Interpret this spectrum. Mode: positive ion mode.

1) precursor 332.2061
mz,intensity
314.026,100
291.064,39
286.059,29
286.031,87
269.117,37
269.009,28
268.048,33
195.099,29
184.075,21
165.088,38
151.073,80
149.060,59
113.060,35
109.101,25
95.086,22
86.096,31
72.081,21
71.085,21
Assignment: Tentative composition C16H30NO6+. This scan alone may not settle the call. Some main peaks are unassigned, so the spectrum may be mixed. Elutes at 151 s.

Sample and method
Sample origin: Alternaria
Mass spectrometer: Q Exactive
Run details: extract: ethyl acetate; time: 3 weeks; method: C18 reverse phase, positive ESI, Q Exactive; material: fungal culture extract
Data set: Chemical and Genetic Fungal Diversity
